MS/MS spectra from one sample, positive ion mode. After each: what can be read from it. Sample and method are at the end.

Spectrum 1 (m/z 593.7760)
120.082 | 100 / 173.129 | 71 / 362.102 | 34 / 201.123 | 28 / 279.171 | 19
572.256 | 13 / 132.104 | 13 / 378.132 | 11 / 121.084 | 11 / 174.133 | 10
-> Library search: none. No confident formula. Retention 4.4 min.

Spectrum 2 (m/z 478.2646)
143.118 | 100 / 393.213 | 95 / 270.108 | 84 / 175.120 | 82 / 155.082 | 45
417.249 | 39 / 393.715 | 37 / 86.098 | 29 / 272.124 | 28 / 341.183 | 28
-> C21H37N5NaO6+; most likely C21H37N5O6 as [M+Na]+. No structure assigned. Another ion of the same compound would help confirm this. Retention 3.1 min.

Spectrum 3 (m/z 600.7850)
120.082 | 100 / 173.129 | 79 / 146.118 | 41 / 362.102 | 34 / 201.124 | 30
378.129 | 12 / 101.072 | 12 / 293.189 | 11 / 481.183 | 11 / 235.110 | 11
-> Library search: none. No confident formula. Small ions: 101.072 C4H9N2O+. Retention 4.7 min.

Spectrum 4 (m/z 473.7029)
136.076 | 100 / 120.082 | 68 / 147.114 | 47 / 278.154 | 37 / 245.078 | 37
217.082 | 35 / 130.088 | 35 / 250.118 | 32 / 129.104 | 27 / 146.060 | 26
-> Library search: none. No confident formula. Small ions: 130.088 C6H12NO2+, 129.104 C6H13N2O+. Retention 3.0 min.

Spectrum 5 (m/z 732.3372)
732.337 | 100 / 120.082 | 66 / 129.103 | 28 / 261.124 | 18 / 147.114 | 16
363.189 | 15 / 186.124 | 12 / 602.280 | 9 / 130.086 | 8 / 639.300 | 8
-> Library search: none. No confident formula. Small ions: 147.114 C6H15N2O2+. Retention 3.3 min.

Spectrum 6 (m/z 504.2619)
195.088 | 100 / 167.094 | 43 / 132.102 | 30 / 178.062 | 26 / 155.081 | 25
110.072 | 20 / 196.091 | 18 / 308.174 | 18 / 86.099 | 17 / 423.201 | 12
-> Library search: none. No confident formula. Retention 3.5 min.

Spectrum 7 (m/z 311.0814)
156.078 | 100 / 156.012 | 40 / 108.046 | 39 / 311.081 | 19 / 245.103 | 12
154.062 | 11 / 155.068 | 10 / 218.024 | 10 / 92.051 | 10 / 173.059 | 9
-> Likely Sulfadimethoxine, COc1cc(NS(=O)(=O)c2ccc(N)cc2)nc(OC)n1 (C12H14N4O4S, [M+H]+). Retention 3.9 min.
Chance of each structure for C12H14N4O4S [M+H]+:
  Sulfadimethoxine, COc1cc(NS(=O)(=O)c2ccc(N)cc2)nc(OC)n1, p=0.79
  sulphamoprine, COc1cc(OC)nc(NS(=O)(=O)c2ccc(N)cc2)n1, p=0.09
  Sulfadoxine, COc1ncnc(NS(=O)(=O)c2ccc(N)cc2)c1OC, p=0.05
  something else, p=0.07

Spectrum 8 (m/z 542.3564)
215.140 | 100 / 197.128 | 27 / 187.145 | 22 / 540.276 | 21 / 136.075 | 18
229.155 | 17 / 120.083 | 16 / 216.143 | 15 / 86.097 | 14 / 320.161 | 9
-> C26H48N5O7+; most likely C26H47N5O7 as [M+H]+. No structure assigned. Retention 3.7 min.

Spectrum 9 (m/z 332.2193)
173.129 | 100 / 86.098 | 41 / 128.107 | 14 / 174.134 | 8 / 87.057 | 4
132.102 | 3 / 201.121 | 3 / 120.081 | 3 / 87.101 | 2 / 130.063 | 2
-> Tentatively Ser-Ile-Leu, CCC(C)C(NC(=O)C(N)CO)C(=O)NC(CC(C)C)C(=O)O or a related isomer (C15H29N3O5, [M+H]+). Retention 3.1 min.
Chance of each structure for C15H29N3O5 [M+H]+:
  Ser-Ile-Ile, CCC(C)C(NC(=O)C(NC(=O)C(N)CO)C(C)CC)C(=O)O, p=0.16
  Ser-Ile-Leu, CCC(C)C(NC(=O)C(N)CO)C(=O)NC(CC(C)C)C(=O)O, p=0.10
  Ser-Leu-Leu, CC(C)CC(NC(=O)C(CC(C)C)NC(=O)C(N)CO)C(=O)O, p=0.04
  Ser-Leu-Ile, CCC(C)C(NC(=O)C(CC(C)C)NC(=O)C(N)CO)C(=O)O, p=0.04
  something else, p=0.66

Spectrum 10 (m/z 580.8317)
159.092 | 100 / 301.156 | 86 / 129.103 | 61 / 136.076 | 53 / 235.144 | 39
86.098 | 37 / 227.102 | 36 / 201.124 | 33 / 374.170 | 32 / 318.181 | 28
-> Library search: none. No confident formula. Small ions: 159.092 C10H11N2+, 86.098 C5H12N+. Often a marker: 159.092 (tryptophan immonium), 86.098 (leucine or isoleucine immonium); isomers are possible. Retention 4.0 min.

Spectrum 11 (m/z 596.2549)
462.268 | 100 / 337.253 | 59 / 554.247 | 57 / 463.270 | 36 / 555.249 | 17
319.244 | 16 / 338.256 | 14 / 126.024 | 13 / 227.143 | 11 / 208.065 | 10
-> Tentatively 3-Sulfocholyltaurine, CC(CCC(=O)NCCS(=O)(=O)O)C1CCC2C3C(O)CC4CC(OS(=O)(=O)O)CCC4(C)C3CC(O)C12C or a related isomer (C26H45NO10S2, [M+H]+). Likely class: Steroids and steroid derivatives. Retention 4.0 min.
Chance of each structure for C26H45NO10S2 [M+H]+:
  3-Sulfocholyltaurine, CC(CCC(=O)NCCS(=O)(=O)O)C1CCC2C3C(O)CC4CC(OS(=O)(=O)O)CCC4(C)C3CC(O)C12C, p=0.40
  CC(CCC(=O)NCCS(=O)(=O)O)C1CCC2C3C(OS(=O)(=O)O)CC4CC(O)CCC4(C)C3CC(O)C12C, p=0.13
  CC(CCC(=O)NCCS(=O)(=O)O)C1CCC2C3C(OS(=O)(=O)O)C(O)C4CC(O)CCC4(C)C3CCC12C, p=0.06
  something else, p=0.41

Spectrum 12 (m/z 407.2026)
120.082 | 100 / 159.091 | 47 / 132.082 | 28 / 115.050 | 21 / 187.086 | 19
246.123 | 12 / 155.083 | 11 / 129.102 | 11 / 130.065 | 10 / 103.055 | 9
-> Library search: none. No confident formula. Small ions: 132.082 C9H10N+, 130.065 C9H8N+, 115.050 C4H7N2O2+. Retention 3.5 min.

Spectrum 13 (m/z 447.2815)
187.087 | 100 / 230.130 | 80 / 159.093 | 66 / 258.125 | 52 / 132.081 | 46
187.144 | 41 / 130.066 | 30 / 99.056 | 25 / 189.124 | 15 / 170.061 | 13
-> C20H39N4O7+; most likely C20H38N4O7 as [M+H]+. No structure assigned. A better scan would help confirm this. Retention 3.3 min.

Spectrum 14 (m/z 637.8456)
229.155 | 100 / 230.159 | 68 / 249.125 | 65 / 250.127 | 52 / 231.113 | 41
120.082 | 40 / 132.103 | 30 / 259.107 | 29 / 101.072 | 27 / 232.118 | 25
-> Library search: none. No confident formula. Small ions: 101.072 C4H9N2O+. Retention 3.3 min.

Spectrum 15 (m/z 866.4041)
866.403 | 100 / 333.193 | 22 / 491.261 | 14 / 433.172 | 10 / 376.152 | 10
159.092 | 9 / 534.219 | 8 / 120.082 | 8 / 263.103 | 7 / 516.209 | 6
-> Best ion formula, uncertain: C41H56N9O12+. Retention 3.5 min.

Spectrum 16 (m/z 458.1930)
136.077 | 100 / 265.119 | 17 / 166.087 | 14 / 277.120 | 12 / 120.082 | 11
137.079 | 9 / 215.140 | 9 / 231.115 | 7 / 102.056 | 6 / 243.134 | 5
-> Tentatively Tyr-Glu-Phe, NC(Cc1ccc(O)cc1)C(=O)NC(CCC(=O)O)C(=O)NC(Cc1ccccc1)C(=O)O or a related isomer (C23H27N3O7, [M+H]+). Retention 3.1 min.
Chance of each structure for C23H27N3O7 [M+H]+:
  Tyr-Glu-Phe, NC(Cc1ccc(O)cc1)C(=O)NC(CCC(=O)O)C(=O)NC(Cc1ccccc1)C(=O)O, p=0.63
  Tyr-Phe-Glu, NC(Cc1ccc(O)cc1)C(=O)NC(Cc1ccccc1)C(=O)NC(CCC(=O)O)C(=O)O, p=0.04
  something else, p=0.33

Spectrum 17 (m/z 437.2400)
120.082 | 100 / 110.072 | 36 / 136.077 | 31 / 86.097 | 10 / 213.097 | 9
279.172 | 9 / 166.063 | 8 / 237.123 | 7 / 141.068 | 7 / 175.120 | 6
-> C21H33N4O6+; most likely C21H32N4O6 as [M+H]+. No structure assigned. Likely class: Polypeptides. A better scan would help confirm this. Retention 3.4 min.

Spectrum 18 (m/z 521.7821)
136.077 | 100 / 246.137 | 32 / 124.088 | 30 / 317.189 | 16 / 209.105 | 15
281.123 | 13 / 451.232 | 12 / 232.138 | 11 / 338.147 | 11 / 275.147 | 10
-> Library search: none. No confident formula. Retention 3.1 min.

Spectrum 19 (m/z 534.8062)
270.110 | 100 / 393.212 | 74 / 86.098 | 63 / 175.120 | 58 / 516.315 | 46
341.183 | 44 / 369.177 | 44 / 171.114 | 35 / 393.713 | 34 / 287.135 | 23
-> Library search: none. No confident formula. Small ions: 86.098 C5H12N+. Often a marker: 86.098 (leucine or isoleucine immonium); isomers are possible. Retention 3.4 min.

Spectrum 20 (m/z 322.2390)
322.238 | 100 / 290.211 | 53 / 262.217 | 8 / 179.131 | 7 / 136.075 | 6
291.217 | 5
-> The ion is C19H32NO3+. A better scan would help confirm this. Retention 4.8 min.

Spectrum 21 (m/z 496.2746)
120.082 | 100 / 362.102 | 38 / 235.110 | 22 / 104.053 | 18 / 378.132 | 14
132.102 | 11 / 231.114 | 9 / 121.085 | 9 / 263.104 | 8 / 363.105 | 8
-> Best ion formula, uncertain: C26H42NO6S+. Likely class: Steroids and steroid derivatives. A better scan would help confirm this. Retention 4.2 min.

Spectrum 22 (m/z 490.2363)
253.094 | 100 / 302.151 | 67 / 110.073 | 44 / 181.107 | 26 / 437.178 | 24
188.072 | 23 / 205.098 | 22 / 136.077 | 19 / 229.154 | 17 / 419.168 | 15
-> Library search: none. No confident formula. Small ions: 136.077 C8H10NO+. Often a marker: 136.077 (tyrosine immonium); isomers are possible. Retention 3.3 min.

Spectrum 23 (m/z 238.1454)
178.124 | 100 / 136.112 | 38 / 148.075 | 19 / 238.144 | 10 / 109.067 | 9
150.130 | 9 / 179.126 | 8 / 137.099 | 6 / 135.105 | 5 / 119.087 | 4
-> C13H20NO3+; most likely C13H19NO3 as [M+H]+. No structure assigned. Retention 5.0 min.

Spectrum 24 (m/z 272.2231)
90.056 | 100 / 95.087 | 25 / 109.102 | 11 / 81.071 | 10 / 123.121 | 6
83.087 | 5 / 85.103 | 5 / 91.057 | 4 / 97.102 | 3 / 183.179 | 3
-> C15H30NO3+; most likely C15H29NO3 as [M+H]+. No structure assigned. Likely class: Carboxylic acids and derivatives. A better scan would help confirm this. Retention 6.4 min.
Chance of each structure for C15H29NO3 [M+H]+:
  2-(dodecanoylamino)propanoic acid, CCCCCCCCCCCC(=O)NC(C)C(=O)O, p=0.11
  N-Dodecanoyl-N-methylglycine, CCCCCCCCCCCC(=O)N(C)CC(=O)O, p=0.04
  something else, p=0.85

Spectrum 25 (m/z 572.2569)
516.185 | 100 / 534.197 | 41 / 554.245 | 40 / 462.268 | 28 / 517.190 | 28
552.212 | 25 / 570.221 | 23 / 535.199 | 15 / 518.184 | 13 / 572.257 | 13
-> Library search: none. Formula candidates: C36H34N3O4+ (score 0.14, explains 34%). Mass differences fit H2O to 554.245. Retention 4.4 min.

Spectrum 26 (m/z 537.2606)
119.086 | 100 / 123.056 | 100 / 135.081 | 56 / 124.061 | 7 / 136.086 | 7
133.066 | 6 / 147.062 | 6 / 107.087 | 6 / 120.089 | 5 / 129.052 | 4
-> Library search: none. No confident formula. Small ions: 119.086 C9H11+, 107.087 C8H11+. Retention 5.8 min.

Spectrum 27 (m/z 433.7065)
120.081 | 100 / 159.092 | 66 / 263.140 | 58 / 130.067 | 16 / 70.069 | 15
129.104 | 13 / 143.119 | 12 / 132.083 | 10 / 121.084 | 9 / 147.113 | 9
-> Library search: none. No confident formula. Small ions: 159.092 C10H11N2+, 130.067 C9H8N+, 129.104 C6H13N2O+. Often a marker: 159.092 (tryptophan immonium), 130.067 (indole methylene); isomers are possible. Retention 3.5 min.

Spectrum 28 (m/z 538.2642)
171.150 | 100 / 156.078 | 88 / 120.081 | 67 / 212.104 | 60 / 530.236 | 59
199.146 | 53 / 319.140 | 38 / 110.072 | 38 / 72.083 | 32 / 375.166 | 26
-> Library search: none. No confident formula. Retention 3.2 min.

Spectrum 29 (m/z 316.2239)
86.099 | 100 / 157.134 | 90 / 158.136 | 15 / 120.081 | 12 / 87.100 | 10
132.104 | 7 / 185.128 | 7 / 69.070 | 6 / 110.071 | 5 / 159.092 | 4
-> Best ion formula, uncertain: C15H30N3O4+. A better scan would help confirm this. Much of the strong signal is not assigned to this ion. Retention 3.0 min.

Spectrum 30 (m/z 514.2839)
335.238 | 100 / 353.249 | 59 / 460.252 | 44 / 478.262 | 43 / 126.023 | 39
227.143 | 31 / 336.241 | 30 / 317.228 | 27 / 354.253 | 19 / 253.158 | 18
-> Likely 7-oxo-taurodeoxycholate, CC(CCC(=O)NCCS(=O)(=O)O)C1CCC2C3C(=O)CC4CC(O)CCC4(C)C3CC(O)C12C (C26H43NO7S, [M+H]+). Likely class: Steroids and steroid derivatives. Retention 4.1 min.
Chance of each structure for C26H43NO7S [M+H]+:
  7-oxo-taurodeoxycholate, CC(CCC(=O)NCCS(=O)(=O)O)C1CCC2C3C(=O)CC4CC(O)CCC4(C)C3CC(O)C12C, p=0.70
  something else, p=0.30

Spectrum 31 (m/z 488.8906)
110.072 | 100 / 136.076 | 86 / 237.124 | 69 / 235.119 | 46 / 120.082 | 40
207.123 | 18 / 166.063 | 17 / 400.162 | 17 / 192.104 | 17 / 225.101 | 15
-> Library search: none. No confident formula. Retention 3.3 min.

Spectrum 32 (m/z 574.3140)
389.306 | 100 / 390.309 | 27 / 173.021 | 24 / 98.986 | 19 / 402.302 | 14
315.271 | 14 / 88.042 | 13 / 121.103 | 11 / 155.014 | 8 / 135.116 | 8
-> A weak lead: LPS 22:4, C28H48NO9P, [M+H]+. Retention 6.7 min.

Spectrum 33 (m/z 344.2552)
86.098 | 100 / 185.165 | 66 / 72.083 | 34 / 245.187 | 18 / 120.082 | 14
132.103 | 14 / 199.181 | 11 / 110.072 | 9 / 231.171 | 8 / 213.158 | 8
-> C17H34N3O4+; most likely C17H33N3O4 as [M+H]+. No structure assigned. Retention 3.2 min.

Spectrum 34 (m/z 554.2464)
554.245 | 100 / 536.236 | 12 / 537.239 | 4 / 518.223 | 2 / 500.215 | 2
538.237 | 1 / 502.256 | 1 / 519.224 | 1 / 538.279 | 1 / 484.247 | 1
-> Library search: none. No confident formula. Mass differences fit H2O to 536.236, 3 H2O to 500.215. Retention 4.4 min.

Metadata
Species: Mus musculus
Mass spectrometer: impact
Sample: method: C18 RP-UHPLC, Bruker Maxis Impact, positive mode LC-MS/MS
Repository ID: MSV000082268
